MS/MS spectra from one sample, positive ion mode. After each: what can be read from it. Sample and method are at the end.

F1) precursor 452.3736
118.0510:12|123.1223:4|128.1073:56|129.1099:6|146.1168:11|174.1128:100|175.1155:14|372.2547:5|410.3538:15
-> Low-mass fragments fit 174.1128 C8H16NO3+, 128.1073 C7H14NO+. Formula candidates: C27H50NO4+ 0.41. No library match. It comes off at 325 s.

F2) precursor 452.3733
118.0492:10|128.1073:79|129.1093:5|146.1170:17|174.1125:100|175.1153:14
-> Formula candidates: C27H50NO4+ 0.74. Top candidate: [M+H]+ of C27H49NO4. Assuming C27H50NO4+: peaks explained: 174.1125 C8H16NO3+, 146.1170 C7H16NO2+, 128.1073 C7H14NO+, 118.0492 C4H8NO3+. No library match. It comes off at 331 s.

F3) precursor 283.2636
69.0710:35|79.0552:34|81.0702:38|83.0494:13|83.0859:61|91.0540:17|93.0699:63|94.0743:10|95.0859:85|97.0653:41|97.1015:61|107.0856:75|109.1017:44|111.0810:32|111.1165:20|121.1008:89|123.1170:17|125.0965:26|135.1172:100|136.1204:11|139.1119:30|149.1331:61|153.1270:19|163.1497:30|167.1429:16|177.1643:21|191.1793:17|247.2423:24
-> C18H35O2+; most likely C18H34O2 as [M+H]+. No structure assigned. Likely class: Fatty Acyls. It comes off at 334 s.
Peak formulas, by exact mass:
- 79.0552 = C6H7+
- 81.0702 = C6H9+
- 83.0494 = C5H7O+
- 83.0859 = C6H11+
- 91.0540 = C7H7+ (C11H28O2 lost)
- 93.0699 = C7H9+ (C11H26O2 lost)
- 95.0859 = C7H11+ (C11H24O2 lost)
- 97.0653 = C6H9O+ (C12H26O lost)
- 97.1015 = C7H13+ (C11H22O2 lost)
- 107.0856 = C8H11+ (C10H24O2 lost)
- 109.1017 = C8H13+ (C10H22O2 lost)
- 111.0810 = C7H11O+ (C11H24O lost)
- 111.1165 = C8H15+ (C10H20O2 lost)
- 121.1008 = C9H13+ (C9H22O2 lost)
- 123.1170 = C9H15+ (C9H20O2 lost)
- 125.0965 = C8H13O+ (C10H22O lost)
- 135.1172 = C10H15+ (C8H20O2 lost)
- 139.1119 = C9H15O+ (C9H20O lost)
- 149.1331 = C11H17+ (C7H18O2 lost)
- 153.1270 = C10H17O+ (C8H18O lost)
- 167.1429 = C11H19O+ (C7H16O lost)
- 247.2423 = C18H31+ (2 H2O lost)

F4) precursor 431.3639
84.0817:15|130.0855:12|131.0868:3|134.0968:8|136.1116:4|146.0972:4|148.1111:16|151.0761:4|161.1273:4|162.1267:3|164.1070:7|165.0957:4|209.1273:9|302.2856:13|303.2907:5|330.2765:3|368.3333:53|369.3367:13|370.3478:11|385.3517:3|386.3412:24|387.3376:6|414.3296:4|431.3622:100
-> Composition C27H47N2O2+; not identified further. It comes off at 354 s.
Peak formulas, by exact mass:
- 84.0817 = C5H10N+
- 130.0855 = C6H12NO2+
- 134.0968 = C9H12N+
- 136.1116 = C9H14N+
- 146.0972 = C10H12N+
- 151.0761 = C9H11O2+
- 164.1070 = C10H14NO+
- 302.2856 = C21H36N+ (C6H11NO2 lost)
- 370.3478 = C26H44N+ (CH3NO2 lost)
- 386.3412 = C26H44NO+ (CH3NO lost)
- 387.3376 = C25H43N2O+ (C2H4O lost)
- 431.3622 = C27H47N2O2+ precursor

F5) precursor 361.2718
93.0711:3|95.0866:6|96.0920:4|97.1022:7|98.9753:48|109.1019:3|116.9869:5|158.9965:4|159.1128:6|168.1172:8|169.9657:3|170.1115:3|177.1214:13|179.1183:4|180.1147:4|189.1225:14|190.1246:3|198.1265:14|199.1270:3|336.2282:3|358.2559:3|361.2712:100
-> Composition C21H38NaO3+; not identified further. Another ion of the same compound would help confirm this. It comes off at 361 s.

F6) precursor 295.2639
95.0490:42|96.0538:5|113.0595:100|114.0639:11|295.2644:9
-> C19H35O2+; most likely C19H34O2 as [M+H]+. No structure assigned. It comes off at 362 s.
Peak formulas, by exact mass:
- 95.0490 = C6H7O+
- 113.0595 = C6H9O2+ (C13H26 lost)
- 295.2644 = C19H35O2+ precursor
Candidates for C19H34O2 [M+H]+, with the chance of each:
- tridecyl (2E,4E)-hexa-2,4-dienoate, CC=CC=CC(=O)OCCCCCCCCCCCCC, p=0.19
- none of these, p=0.81

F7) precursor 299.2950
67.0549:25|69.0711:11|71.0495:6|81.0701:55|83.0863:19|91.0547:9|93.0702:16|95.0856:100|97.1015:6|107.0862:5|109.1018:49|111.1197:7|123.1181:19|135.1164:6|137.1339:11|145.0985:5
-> C19H39O2+; most likely C19H38O2 as [M+H]+. No structure assigned. It comes off at 372 s.
Peak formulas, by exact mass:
- 67.0549 = C5H7+
- 71.0495 = C4H7O+
- 81.0701 = C6H9+
- 83.0863 = C6H11+
- 93.0702 = C7H9+
- 95.0856 = C7H11+
- 97.1015 = C7H13+
- 107.0862 = C8H11+ (C11H28O2 lost)
- 109.1018 = C8H13+ (C11H26O2 lost)
- 135.1164 = C10H15+ (C9H24O2 lost)
Candidates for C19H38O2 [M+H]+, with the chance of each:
- nonadec-10-ene-1,2-diol, CCCCCCCCC=CCCCCCCCC(O)CO, p=0.07
- 10-hydroxynonadecan-2-one, CCCCCCCCCC(O)CCCCCCCC(C)=O, p=0.05
- none of these, p=0.88

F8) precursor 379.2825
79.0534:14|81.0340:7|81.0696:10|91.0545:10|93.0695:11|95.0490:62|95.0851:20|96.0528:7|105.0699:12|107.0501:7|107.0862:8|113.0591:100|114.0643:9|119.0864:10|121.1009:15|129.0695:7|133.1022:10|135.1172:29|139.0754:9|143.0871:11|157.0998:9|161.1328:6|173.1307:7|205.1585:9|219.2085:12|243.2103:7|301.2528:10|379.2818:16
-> C21H40NaO4+; most likely C21H40O4 as [M+Na]+. No structure assigned. Another ion of the same compound would help confirm this. It comes off at 384 s.
Peak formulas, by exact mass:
- 79.0534 = C6H7+
- 81.0340 = C5H5O+
- 81.0696 = C6H9+
- 91.0545 = C7H7+
- 93.0695 = C7H9+
- 95.0490 = C6H7O+
- 95.0851 = C7H11+
- 105.0699 = C8H9+
- 107.0501 = C7H7O+
- 107.0862 = C8H11+
- 113.0591 = C6H9O2+
- 119.0864 = C9H11+
- 121.1009 = C9H13+
- 129.0695 = C10H9+
- 133.1022 = C10H13+
- 135.1172 = C10H15+
- 139.0754 = C8H11O2+
- 161.1328 = C12H17+
- 205.1585 = C14H21O+ (C7H19NaO3 lost)
- 243.2103 = C18H27+ (C3H13NaO4 lost)
- 301.2528 = C21H33O+ (H7NaO3 lost)
- 379.2818 = C21H40NaO4+ precursor

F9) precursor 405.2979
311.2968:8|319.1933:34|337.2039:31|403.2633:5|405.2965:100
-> Composition C23H42NaO4+; not identified further. Another ion of the same compound would help confirm this. It comes off at 395 s.

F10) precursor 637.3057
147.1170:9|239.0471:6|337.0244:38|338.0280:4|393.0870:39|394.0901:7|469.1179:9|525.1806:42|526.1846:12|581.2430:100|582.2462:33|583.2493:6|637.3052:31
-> Tentative composition C33H51O8P2+. It comes off at 411 s.
Peak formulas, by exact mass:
- 147.1170 = C11H15+
- 239.0471 = C11H12O4P+
- 337.0244 = C11H15O8P2+
- 393.0870 = C15H23O8P2+
- 469.1179 = C21H27O8P2+ (C12H24 lost)
- 525.1806 = C25H35O8P2+ (C8H16 lost)
- 581.2430 = C29H43O8P2+ (C4H8 lost)
- 637.3052 = C33H51O8P2+ precursor
Candidates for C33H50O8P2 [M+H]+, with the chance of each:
- CC(C)(C)c1ccc(OP2(=O)OCC3(CO2)COP(=O)(Oc2ccc(C(C)(C)C)cc2C(C)(C)C)OC3)c(C(C)(C)C)c1, p=0.47
- none of these, p=0.53

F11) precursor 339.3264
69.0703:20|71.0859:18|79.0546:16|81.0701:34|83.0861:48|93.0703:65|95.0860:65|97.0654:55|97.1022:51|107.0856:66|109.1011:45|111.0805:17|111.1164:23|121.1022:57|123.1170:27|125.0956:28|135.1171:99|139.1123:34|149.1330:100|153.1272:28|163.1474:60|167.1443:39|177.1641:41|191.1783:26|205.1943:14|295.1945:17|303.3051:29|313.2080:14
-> C22H43O2+; most likely C22H42O2 as [M+H]+. No structure assigned. It comes off at 418 s.
Peak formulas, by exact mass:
- 69.0703 = C5H9+
- 71.0859 = C5H11+
- 79.0546 = C6H7+
- 81.0701 = C6H9+
- 83.0861 = C6H11+
- 93.0703 = C7H9+
- 95.0860 = C7H11+
- 97.0654 = C6H9O+
- 97.1022 = C7H13+
- 107.0856 = C8H11+
- 109.1011 = C8H13+
- 111.0805 = C7H11O+
- 111.1164 = C8H15+
- 121.1022 = C9H13+
- 123.1170 = C9H15+
- 125.0956 = C8H13O+
- 135.1171 = C10H15+
- 139.1123 = C9H15O+
- 149.1330 = C11H17+ (C11H26O2 lost)
- 153.1272 = C10H17O+ (C12H26O lost)
- 177.1641 = C13H21+ (C9H22O2 lost)
- 303.3051 = C22H39+ (2 H2O lost)

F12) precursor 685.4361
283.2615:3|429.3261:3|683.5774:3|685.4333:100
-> Composition C42H63NaO4P+; not identified further. Another ion of the same compound would help confirm this. It comes off at 459 s.

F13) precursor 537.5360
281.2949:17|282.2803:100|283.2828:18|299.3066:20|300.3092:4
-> Tentatively N-[2-(hexadecanoylamino)ethyl]hexadecanamide, CCCCCCCCCCCCCCCC(=O)NCCNC(=O)CCCCCCCCCCCCCCC or a related isomer (C34H68N2O2, [M+H]+). Likely class: Fatty Acyls. It comes off at 479 s.
Peak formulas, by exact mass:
- 281.2949 = C18H37N2+
- 282.2803 = C18H36NO+
- 299.3066 = C18H39N2O+
Candidates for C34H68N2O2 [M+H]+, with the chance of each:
- N-[2-(hexadecanoylamino)ethyl]hexadecanamide, CCCCCCCCCCCCCCCC(=O)NCCNC(=O)CCCCCCCCCCCCCCC, p=0.68
- none of these, p=0.32

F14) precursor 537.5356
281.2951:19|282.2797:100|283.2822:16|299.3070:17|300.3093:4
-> Tentatively N-[2-(hexadecanoylamino)ethyl]hexadecanamide, CCCCCCCCCCCCCCCC(=O)NCCNC(=O)CCCCCCCCCCCCCCC or a related isomer (C34H68N2O2, [M+H]+). Likely class: Fatty Acyls. It comes off at 480 s.
Peak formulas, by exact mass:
- 281.2951 = C18H37N2+
- 282.2797 = C18H36NO+
- 299.3070 = C18H39N2O+
Candidates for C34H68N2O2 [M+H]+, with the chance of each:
- N-[2-(hexadecanoylamino)ethyl]hexadecanamide, CCCCCCCCCCCCCCCC(=O)NCCNC(=O)CCCCCCCCCCCCCCC, p=0.68
- none of these, p=0.32

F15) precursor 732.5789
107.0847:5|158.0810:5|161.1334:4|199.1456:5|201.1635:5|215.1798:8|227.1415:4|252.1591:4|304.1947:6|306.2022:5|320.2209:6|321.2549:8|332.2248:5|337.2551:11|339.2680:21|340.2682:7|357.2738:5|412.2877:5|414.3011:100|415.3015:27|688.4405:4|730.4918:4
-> C44H78NO7+; most likely C44H77NO7 as [M+H]+. No structure assigned. A better scan would help confirm this. It comes off at 480 s.
Peak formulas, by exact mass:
- 107.0847 = C8H11+
- 158.0810 = C7H12NO3+
- 161.1334 = C12H17+
- 201.1635 = C15H21+
- 215.1798 = C16H23+
- 252.1591 = C14H22NO3+
- 339.2680 = C24H35O+
- 414.3011 = C26H40NO3+
Candidates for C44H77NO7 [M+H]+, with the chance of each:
- CCCCCCC(O)CCCCCCCCCCC(=O)OC1CCC2(C)C(CCC3C2CC(O)C2(C)C(C(C)CCC(=O)NCC(=O)O)CCC32)C1 (in silico), p=0.13
- CCCCCCCCCCCCCCCC(O)CC(=O)OC1CCC2(C)C(CCC3C2CC(O)C2(C)C(C(C)CCC(=O)NCC(=O)O)CCC32)C1 (in silico), p=0.03
- none of these, p=0.84

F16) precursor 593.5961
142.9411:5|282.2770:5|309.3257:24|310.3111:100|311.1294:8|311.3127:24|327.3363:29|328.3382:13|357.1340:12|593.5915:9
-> Tentative composition C38H77N2O2+. A better scan would help confirm this. It comes off at 480 s.

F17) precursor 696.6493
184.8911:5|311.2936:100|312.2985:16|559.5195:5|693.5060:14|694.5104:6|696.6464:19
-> Tentative composition C43H86NO5+. A better scan would help confirm this. It comes off at 481 s.

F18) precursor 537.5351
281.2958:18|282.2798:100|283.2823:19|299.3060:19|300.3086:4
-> Tentatively N-[2-(hexadecanoylamino)ethyl]hexadecanamide, CCCCCCCCCCCCCCCC(=O)NCCNC(=O)CCCCCCCCCCCCCCC or a related isomer (C34H68N2O2, [M+H]+). Likely class: Fatty Acyls. It comes off at 483 s.
Peak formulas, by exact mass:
- 281.2958 = C18H37N2+
- 282.2798 = C18H36NO+
- 299.3060 = C18H39N2O+
Candidates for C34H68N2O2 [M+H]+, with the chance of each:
- N-[2-(hexadecanoylamino)ethyl]hexadecanamide, CCCCCCCCCCCCCCCC(=O)NCCNC(=O)CCCCCCCCCCCCCCC, p=0.68
- none of these, p=0.32

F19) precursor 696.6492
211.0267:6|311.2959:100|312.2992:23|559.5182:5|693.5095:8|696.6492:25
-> Tentative composition C43H86NO5+. A better scan would help confirm this. It comes off at 489 s.
Peak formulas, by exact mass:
- 311.2959 = C20H39O2+
- 696.6492 = C43H86NO5+ precursor
Candidates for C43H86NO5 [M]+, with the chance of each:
- 2-hydroxyethyl-methyl-bis(2-octadecanoyloxyethyl)azanium, CCCCCCCCCCCCCCCCCC(=O)OCC[N+](C)(CCO)CCOC(=O)CCCCCCCCCCCCCCCCC, p=0.25
- none of these, p=0.75
